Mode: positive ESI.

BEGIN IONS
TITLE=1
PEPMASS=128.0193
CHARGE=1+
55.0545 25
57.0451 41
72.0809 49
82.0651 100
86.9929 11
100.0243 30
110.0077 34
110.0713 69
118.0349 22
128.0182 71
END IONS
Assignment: Neutral losses: H2O to 110.0077, CO to 100.0243. By mass alone: 57.0451 C2H5N2+. No formula scored well. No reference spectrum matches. Elutes at 0.2 min.

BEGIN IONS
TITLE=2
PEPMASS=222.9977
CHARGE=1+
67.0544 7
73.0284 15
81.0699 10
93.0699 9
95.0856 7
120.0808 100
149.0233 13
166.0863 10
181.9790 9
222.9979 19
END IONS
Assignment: No formula scored well. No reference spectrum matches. Elutes at 0.5 min.

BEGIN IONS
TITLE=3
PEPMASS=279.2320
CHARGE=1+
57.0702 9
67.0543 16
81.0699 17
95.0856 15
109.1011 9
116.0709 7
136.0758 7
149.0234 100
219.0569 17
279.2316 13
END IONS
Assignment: Composition C18H31O2+; not identified further. Possibly formed in the source. Some main peaks are unassigned, so the spectrum may be mixed. Elutes at 0.8 min.

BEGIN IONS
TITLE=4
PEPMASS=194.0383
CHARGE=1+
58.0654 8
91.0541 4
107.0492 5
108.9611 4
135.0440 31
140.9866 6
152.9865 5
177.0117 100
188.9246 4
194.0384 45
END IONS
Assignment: Reads as iron adduct ion (FeC9H14O+). Elutes at 0.9 min.

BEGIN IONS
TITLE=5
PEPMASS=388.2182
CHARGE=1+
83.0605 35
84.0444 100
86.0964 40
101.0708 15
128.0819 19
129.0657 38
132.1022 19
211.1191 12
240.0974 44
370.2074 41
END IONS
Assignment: Tentatively Gln-Gln-Ile, CCC(C)C(NC(=O)C(CCC(N)=O)NC(=O)C(N)CCC(N)=O)C(=O)O or a related isomer (C16H29N5O6, [M+H]+). Elutes at 1.0 min.
Assigned peaks: m/z 83.0605 C4H7N2+; m/z 84.0444 C4H6NO+; m/z 86.0964 C5H12N+; m/z 101.0708 C4H9N2O+; m/z 128.0819 C5H10N3O+; m/z 129.0657 C5H9N2O2+; m/z 132.1022 C6H14NO2+; m/z 211.1191 C9H15N4O2+; m/z 240.0974 C10H14N3O4+; m/z 370.2074 C16H28N5O5+
Chance of each structure for C16H29N5O6 [M+H]+: Gln-Gln-Leu, CC(C)CC(NC(=O)C(CCC(N)=O)NC(=O)C(N)CCC(N)=O)C(=O)O: 28%; Gln-Gln-Ile, CCC(C)C(NC(=O)C(CCC(N)=O)NC(=O)C(N)CCC(N)=O)C(=O)O: 15%; not listed: 57%

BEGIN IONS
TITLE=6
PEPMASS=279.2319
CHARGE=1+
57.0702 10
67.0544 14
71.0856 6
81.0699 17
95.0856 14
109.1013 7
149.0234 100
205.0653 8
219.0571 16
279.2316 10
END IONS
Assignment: Composition C18H31O2+; not identified further. Some main peaks are unassigned, so the spectrum may be mixed. Elutes at 1.7 min.

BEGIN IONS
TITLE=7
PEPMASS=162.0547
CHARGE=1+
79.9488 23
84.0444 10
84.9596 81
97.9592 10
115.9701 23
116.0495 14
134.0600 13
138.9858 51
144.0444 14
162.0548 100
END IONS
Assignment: Composition C9H8NO2+; not identified further. A better scan would help confirm this. Some main peaks are unassigned, so the spectrum may be mixed. Elutes at 2.0 min.

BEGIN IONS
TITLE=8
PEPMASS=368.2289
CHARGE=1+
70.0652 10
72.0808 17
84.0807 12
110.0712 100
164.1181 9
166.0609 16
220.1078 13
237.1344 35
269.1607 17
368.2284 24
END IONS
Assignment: Tentatively CC(C)CC(NC(=O)C(Cc1cnc[nH]1)NC(=O)C(N)C(C)C)C(=O)O or a related isomer (C17H29N5O4, [M+H]+). Likely class: Polypeptides. Elutes at 2.0 min.
Assigned peaks: m/z 70.0652 C4H8N+; m/z 72.0808 C4H10N+; m/z 84.0807 C5H10N+; m/z 110.0712 C5H8N3+; m/z 164.1181 C9H14N3+; m/z 166.0609 C7H8N3O2+; m/z 220.1078 C11H14N3O2+; m/z 237.1344 C11H17N4O2+; m/z 269.1607 C12H21N4O3+; m/z 368.2284 precursor
Chance of each structure for C17H29N5O4 [M+H]+: CCC(C)C(NC(=O)C(Cc1cnc[nH]1)NC(=O)C(N)C(C)C)C(=O)O: 12%; CC(C)CC(NC(=O)C(Cc1cnc[nH]1)NC(=O)C(N)C(C)C)C(=O)O: 12%; not listed: 76%

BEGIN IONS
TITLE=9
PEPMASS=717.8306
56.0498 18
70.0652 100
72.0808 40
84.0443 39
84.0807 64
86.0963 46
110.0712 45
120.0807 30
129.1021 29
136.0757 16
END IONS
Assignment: By mass alone: 136.0757 C8H10NO+, 129.1021 C6H13N2O+, 120.0807 C8H10N+, 110.0712 C5H8N3+, 86.0963 C5H12N+, 84.0807 C5H10N+, 84.0443 C4H6NO+, 72.0808 C4H10N+, 70.0652 C4H8N+, 56.0498 C3H6N+. Possible markers: 136.0757 (tyrosine immonium), 120.0807 (phenylalanine immonium), 110.0712 (histidine immonium). No formula scored well. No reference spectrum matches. Elutes at 2.4 min.

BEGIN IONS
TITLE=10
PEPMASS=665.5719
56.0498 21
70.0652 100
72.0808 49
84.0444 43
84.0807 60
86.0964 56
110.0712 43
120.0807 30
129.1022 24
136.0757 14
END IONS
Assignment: By mass alone: 136.0757 C8H10NO+, 129.1022 C6H13N2O+, 120.0807 C8H10N+, 110.0712 C5H8N3+, 86.0964 C5H12N+, 84.0807 C5H10N+, 84.0444 C4H6NO+, 72.0808 C4H10N+, 70.0652 C4H8N+, 56.0498 C3H6N+. Possible markers: 120.0807 (phenylalanine immonium), 110.0712 (histidine immonium), 86.0964 (leucine or isoleucine immonium). No formula scored well. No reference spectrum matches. Elutes at 2.4 min.

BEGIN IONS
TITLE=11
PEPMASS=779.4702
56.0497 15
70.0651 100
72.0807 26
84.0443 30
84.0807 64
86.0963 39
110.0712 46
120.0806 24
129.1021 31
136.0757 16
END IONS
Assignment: By mass alone: 136.0757 C8H10NO+, 129.1021 C6H13N2O+, 120.0806 C8H10N+, 110.0712 C5H8N3+, 86.0963 C5H12N+, 84.0807 C5H10N+, 84.0443 C4H6NO+, 72.0807 C4H10N+, 70.0651 C4H8N+, 56.0497 C3H6N+. Possible markers: 136.0757 (tyrosine immonium), 120.0806 (phenylalanine immonium), 110.0712 (histidine immonium). No formula scored well. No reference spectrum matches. Elutes at 2.5 min.

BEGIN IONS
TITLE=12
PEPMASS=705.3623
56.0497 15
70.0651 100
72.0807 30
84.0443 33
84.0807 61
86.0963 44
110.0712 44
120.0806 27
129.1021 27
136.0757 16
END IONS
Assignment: By mass alone: 136.0757 C8H10NO+, 129.1021 C6H13N2O+, 120.0806 C8H10N+, 110.0712 C5H8N3+, 86.0963 C5H12N+, 84.0807 C5H10N+, 84.0443 C4H6NO+, 72.0807 C4H10N+, 70.0651 C4H8N+, 56.0497 C3H6N+. Possible markers: 136.0757 (tyrosine immonium), 120.0806 (phenylalanine immonium), 110.0712 (histidine immonium). No formula scored well. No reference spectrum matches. Elutes at 2.5 min.

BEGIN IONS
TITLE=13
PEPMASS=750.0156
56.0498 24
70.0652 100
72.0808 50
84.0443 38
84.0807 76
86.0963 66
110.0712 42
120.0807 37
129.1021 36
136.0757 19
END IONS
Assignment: By mass alone: 136.0757 C8H10NO+, 129.1021 C6H13N2O+, 120.0807 C8H10N+, 110.0712 C5H8N3+, 86.0963 C5H12N+, 84.0807 C5H10N+, 84.0443 C4H6NO+, 72.0808 C4H10N+, 70.0652 C4H8N+, 56.0498 C3H6N+. Possible markers: 136.0757 (tyrosine immonium), 120.0807 (phenylalanine immonium), 110.0712 (histidine immonium). No formula scored well. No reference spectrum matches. Elutes at 2.5 min.

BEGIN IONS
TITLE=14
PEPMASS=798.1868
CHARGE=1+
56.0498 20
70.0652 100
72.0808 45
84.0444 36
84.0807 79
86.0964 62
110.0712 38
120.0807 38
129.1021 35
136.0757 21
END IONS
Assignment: By mass alone: 136.0757 C8H10NO+, 129.1021 C6H13N2O+, 120.0807 C8H10N+, 110.0712 C5H8N3+, 86.0964 C5H12N+, 84.0807 C5H10N+, 84.0444 C4H6NO+, 72.0808 C4H10N+, 70.0652 C4H8N+, 56.0498 C3H6N+. Possible markers: 136.0757 (tyrosine immonium), 120.0807 (phenylalanine immonium), 110.0712 (histidine immonium). No formula scored well. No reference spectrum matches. Elutes at 2.5 min.

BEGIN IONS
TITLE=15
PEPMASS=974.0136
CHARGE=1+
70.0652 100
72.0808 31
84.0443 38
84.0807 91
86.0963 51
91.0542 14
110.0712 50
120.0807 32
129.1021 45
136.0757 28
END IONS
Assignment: By mass alone: 136.0757 C8H10NO+, 129.1021 C6H13N2O+, 120.0807 C8H10N+, 110.0712 C5H8N3+, 91.0542 C7H7+, 86.0963 C5H12N+, 84.0807 C5H10N+, 84.0443 C4H6NO+, 72.0808 C4H10N+, 70.0652 C4H8N+. Possible markers: 136.0757 (tyrosine immonium), 120.0807 (phenylalanine immonium), 110.0712 (histidine immonium). No formula scored well. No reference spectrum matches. Elutes at 2.5 min.

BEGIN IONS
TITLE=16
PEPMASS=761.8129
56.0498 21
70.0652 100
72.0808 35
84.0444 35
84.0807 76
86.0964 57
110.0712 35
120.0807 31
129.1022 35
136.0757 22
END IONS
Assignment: By mass alone: 136.0757 C8H10NO+, 129.1022 C6H13N2O+, 120.0807 C8H10N+, 110.0712 C5H8N3+, 86.0964 C5H12N+, 84.0807 C5H10N+, 84.0444 C4H6NO+, 72.0808 C4H10N+, 70.0652 C4H8N+, 56.0498 C3H6N+. Possible markers: 136.0757 (tyrosine immonium), 120.0807 (phenylalanine immonium), 110.0712 (histidine immonium). No formula scored well. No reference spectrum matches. Elutes at 2.5 min.

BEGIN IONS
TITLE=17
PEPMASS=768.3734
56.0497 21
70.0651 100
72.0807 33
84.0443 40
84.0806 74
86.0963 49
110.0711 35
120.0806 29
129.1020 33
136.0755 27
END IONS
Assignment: By mass alone: 136.0755 C8H10NO+, 120.0806 C8H10N+, 110.0711 C5H8N3+, 86.0963 C5H12N+, 84.0806 C5H10N+, 84.0443 C4H6NO+, 72.0807 C4H10N+, 70.0651 C4H8N+, 56.0497 C3H6N+. Possible markers: 136.0755 (tyrosine immonium), 120.0806 (phenylalanine immonium), 110.0711 (histidine immonium). No formula scored well. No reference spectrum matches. Elutes at 2.5 min.

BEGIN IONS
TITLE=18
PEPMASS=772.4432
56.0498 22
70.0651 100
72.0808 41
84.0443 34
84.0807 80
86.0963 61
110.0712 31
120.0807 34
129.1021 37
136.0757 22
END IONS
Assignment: By mass alone: 136.0757 C8H10NO+, 129.1021 C6H13N2O+, 120.0807 C8H10N+, 110.0712 C5H8N3+, 86.0963 C5H12N+, 84.0807 C5H10N+, 84.0443 C4H6NO+, 72.0808 C4H10N+, 70.0651 C4H8N+, 56.0498 C3H6N+. Possible markers: 136.0757 (tyrosine immonium), 120.0807 (phenylalanine immonium), 110.0712 (histidine immonium). No formula scored well. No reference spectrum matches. Elutes at 2.5 min.

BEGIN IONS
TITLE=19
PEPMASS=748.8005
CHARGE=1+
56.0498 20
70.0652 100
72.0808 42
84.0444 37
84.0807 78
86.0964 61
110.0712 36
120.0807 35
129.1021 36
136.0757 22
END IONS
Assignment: By mass alone: 136.0757 C8H10NO+, 129.1021 C6H13N2O+, 120.0807 C8H10N+, 110.0712 C5H8N3+, 86.0964 C5H12N+, 84.0807 C5H10N+, 84.0444 C4H6NO+, 72.0808 C4H10N+, 70.0652 C4H8N+, 56.0498 C3H6N+. Possible markers: 136.0757 (tyrosine immonium), 120.0807 (phenylalanine immonium), 110.0712 (histidine immonium). Tentative formulas, best first: C49H102N3O+ (score 0.19, explains 97%). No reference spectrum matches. Elutes at 2.5 min.

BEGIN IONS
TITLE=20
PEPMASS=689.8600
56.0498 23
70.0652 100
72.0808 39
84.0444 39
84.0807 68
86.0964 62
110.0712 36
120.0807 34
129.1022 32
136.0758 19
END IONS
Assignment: By mass alone: 136.0758 C8H10NO+, 129.1022 C6H13N2O+, 120.0807 C8H10N+, 110.0712 C5H8N3+, 86.0964 C5H12N+, 84.0807 C5H10N+, 84.0444 C4H6NO+, 72.0808 C4H10N+, 70.0652 C4H8N+, 56.0498 C3H6N+. Possible markers: 136.0758 (tyrosine immonium), 120.0807 (phenylalanine immonium), 110.0712 (histidine immonium). No formula scored well. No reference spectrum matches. Elutes at 2.5 min.

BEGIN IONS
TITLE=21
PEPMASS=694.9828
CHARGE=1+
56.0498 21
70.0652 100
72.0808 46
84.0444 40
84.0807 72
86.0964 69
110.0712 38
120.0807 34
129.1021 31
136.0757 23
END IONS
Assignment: By mass alone: 136.0757 C8H10NO+, 129.1021 C6H13N2O+, 120.0807 C8H10N+, 110.0712 C5H8N3+, 86.0964 C5H12N+, 84.0807 C5H10N+, 84.0444 C4H6NO+, 72.0808 C4H10N+, 70.0652 C4H8N+, 56.0498 C3H6N+. Possible markers: 136.0757 (tyrosine immonium), 120.0807 (phenylalanine immonium), 110.0712 (histidine immonium). No formula scored well. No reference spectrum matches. Elutes at 2.6 min.

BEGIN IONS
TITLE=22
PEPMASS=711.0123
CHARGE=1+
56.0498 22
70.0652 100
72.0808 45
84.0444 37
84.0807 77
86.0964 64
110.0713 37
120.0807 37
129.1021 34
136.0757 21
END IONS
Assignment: By mass alone: 136.0757 C8H10NO+, 129.1021 C6H13N2O+, 120.0807 C8H10N+, 110.0713 C5H8N3+, 86.0964 C5H12N+, 84.0807 C5H10N+, 84.0444 C4H6NO+, 72.0808 C4H10N+, 70.0652 C4H8N+, 56.0498 C3H6N+. Possible markers: 136.0757 (tyrosine immonium), 120.0807 (phenylalanine immonium), 110.0713 (histidine immonium). No formula scored well. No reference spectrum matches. Elutes at 2.6 min.

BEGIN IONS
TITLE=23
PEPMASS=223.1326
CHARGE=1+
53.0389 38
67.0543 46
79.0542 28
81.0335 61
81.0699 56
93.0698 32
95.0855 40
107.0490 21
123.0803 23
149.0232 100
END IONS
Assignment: Composition C13H19O3+; not identified further. Elutes at 2.7 min.
Assigned peaks: m/z 53.0389 C4H5+; m/z 67.0543 C5H7+; m/z 79.0542 C6H7+; m/z 81.0335 C5H5O+; m/z 81.0699 C6H9+; m/z 93.0698 C7H9+; m/z 95.0855 C7H11+; m/z 107.0490 C7H7O+; m/z 123.0803 C8H11O+

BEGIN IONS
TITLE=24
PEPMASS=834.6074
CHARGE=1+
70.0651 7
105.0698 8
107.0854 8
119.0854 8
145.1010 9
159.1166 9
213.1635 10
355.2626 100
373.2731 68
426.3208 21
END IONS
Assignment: [2M+NH4]+ of C24H40O5; best candidate, uncertain: cholic acid, CC(CCC(=O)O)C1CCC2C3C(O)CC4CC(O)CCC4(C)C3CC(O)C12C. Likely class: Steroids and steroid derivatives. This ion alone may not settle the call. Elutes at 2.7 min.
Assigned peaks: m/z 70.0651 C4H8N+; m/z 105.0698 C8H9+; m/z 107.0854 C8H11+; m/z 119.0854 C9H11+; m/z 145.1010 C11H13+; m/z 159.1166 C12H15+; m/z 213.1635 C16H21+; m/z 355.2626 C24H35O2+; m/z 373.2731 C24H37O3+; m/z 426.3208 C24H44NO5+

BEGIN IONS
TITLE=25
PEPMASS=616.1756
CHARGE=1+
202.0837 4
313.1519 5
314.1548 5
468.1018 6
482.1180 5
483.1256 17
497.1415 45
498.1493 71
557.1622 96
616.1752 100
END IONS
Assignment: Tentative formulas, best first: C28H30N3O13+ (score 0.14, explains 100%). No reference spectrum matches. Elutes at 2.7 min.

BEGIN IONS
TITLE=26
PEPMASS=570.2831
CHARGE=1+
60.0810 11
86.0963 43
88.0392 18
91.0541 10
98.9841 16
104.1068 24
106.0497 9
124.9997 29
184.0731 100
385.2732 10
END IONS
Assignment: By mass alone: 106.0497 C3H8NO3+, 104.1068 C5H14NO+, 91.0541 C7H7+, 88.0392 C3H6NO2+, 86.0963 C5H12N+, 60.0810 C3H10N+. Possible markers: 104.1068 (choline). Tentative formulas, best first: C28H45NO9P+ (score 0.45, explains 100%). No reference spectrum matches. Elutes at 2.9 min.

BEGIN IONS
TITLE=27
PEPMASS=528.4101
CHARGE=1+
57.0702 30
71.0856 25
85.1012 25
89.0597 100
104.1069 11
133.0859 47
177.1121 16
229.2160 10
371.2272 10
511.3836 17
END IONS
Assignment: Tentatively CCCCCCCCCCOCCOCCOCCOCCOCCOCCOCCOCCO or a related isomer (C26H54O9, [M+NH4]+). Likely class: Organooxygen compounds. Elutes at 3.0 min.
Assigned peaks: m/z 57.0702 C4H9+; m/z 71.0856 C5H11+; m/z 85.1012 C6H13+; m/z 89.0597 C4H9O2+; m/z 133.0859 C6H13O3+; m/z 177.1121 C8H17O4+; m/z 229.2160 C14H29O2+; m/z 371.2272 C16H35O9+; m/z 511.3836 C26H55O9+
Chance of each structure for C26H54O9 [M+NH4]+: CCCCCCCCCCOCCOCCOCCOCCOCCOCCOCCOCCO: 70%; not listed: 30%

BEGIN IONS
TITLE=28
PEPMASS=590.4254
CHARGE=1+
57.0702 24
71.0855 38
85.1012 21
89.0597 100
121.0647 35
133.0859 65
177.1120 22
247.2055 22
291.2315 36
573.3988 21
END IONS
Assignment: Tentatively CCCCCCCCCc1ccc(OCCOCCOCCOCCOCCOCCOCCOCCO)cc1 or a related isomer (C31H56O9, [M+NH4]+). Likely class: Phenol ethers. Elutes at 3.1 min.
Assigned peaks: m/z 57.0702 C4H9+; m/z 71.0855 C5H11+; m/z 85.1012 C6H13+; m/z 121.0647 C8H9O+; m/z 247.2055 C17H27O+; m/z 291.2315 C19H31O2+; m/z 573.3988 C31H57O9+
Chance of each structure for C31H56O9 [M+NH4]+: CCCCCCCCCc1ccc(OCCOCCOCCOCCOCCOCCOCCOCCO)cc1: 30%; CCCCCCC(C)(C)c1ccc(OCCOCCOCCOCCOCCOCCOCCOCCO)cc1: 20%; not listed: 50%

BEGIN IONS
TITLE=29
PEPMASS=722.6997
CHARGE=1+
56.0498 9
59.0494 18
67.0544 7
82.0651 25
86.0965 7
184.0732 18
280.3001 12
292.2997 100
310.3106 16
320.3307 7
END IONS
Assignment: C46H92NO4+; most likely C46H91NO4 as [M+H]+. No structure assigned. Elutes at 3.7 min.
Assigned peaks: m/z 56.0498 C3H6N+; m/z 59.0494 C3H7O+; m/z 67.0544 C5H7+; m/z 82.0651 C5H8N+; m/z 86.0965 C5H12N+; m/z 280.3001 C19H38N+; m/z 292.2997 C20H38N+; m/z 310.3106 C20H40NO+; m/z 320.3307 C22H42N+

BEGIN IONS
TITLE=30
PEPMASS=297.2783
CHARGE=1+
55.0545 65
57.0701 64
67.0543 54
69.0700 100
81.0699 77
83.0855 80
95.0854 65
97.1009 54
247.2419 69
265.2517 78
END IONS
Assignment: Tentatively the lipid FA 18:1 methyl ester (C19H36O2, [M+H]+). Elutes at 4.0 min.
Assigned peaks: m/z 55.0545 C4H7+; m/z 57.0701 C4H9+; m/z 67.0543 C5H7+; m/z 69.0700 C5H9+; m/z 81.0699 C6H9+; m/z 83.0855 C6H11+; m/z 95.0854 C7H11+; m/z 97.1009 C7H13+; m/z 247.2419 C18H31+; m/z 265.2517 C18H33O+

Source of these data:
Source: Mus musculus
Instrument: Q Exactive
Preparation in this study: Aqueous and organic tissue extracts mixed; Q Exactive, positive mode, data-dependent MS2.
This injection: extract: aqueous and organic extracts mixed; method: Q Exactive, positive mode, ddMS2; material: oesophagus tissue
Project: Mice GIMap Oesophagus Positive
